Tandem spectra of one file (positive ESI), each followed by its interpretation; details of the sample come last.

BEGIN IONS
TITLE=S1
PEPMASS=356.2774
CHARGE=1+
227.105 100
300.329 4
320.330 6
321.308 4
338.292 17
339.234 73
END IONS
Ion formula C20H38NO4+; adduct and structure open. A better scan would help confirm this. Some main peaks are unassigned, so the spectrum may be mixed. Elutes at 12.9 min.

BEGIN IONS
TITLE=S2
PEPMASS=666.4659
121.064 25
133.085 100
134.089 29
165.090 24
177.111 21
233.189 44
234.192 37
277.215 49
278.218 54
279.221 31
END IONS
By mass alone: 133.085 C6H13O3+. Elutes at 12.9 min.

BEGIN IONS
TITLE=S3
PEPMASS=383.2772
119.049 10 C8H7O+
121.064 74 C8H9O+
133.085 46
149.059 19 C9H9O2+
165.090 83 C10H13O2+
209.116 26 C12H17O3+
233.189 13 C16H25O+ from *CCOc1ccc(C(C)(C)CC(C)(C)C)cc1
261.148 13
271.153 100 C14H23O5+ from *c1ccc(OCCOCCOCCOCCO)cc1
277.215 20 C18H29O2+ from *CCOCCOc1ccc(C(C)(C)CC(C)(C)C)cc1
END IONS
[M+H]+ of C22H38O5, probably Triton X-45(n=4), CC(C)(C)CC(C)(C)c1ccc(OCCOCCOCCOCCO)cc1. Class: Benzene and substituted derivatives. Elutes at 13.0 min.
Chance of each structure for C22H38O5 [M+H]+: Triton X-45(n=4), CC(C)(C)CC(C)(C)c1ccc(OCCOCCOCCOCCO)cc1, p=75% | other, p=25%

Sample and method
Organism or sample type: Homo sapiens
Acquired on: LTQ Orbitrap Velos
Sample: method: lipidomics, positive mode, HSS T3 column, LTQ Orbitrap Velos; time: 36 h; material: primary human microvascular endothelial cells; treatment: icMERS-CoV infection; extract: MPLEx chloroform phase (lipids)
Data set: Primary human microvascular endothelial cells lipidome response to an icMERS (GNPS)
Keywords: omics, lipidomics, MERS-CoV
Repository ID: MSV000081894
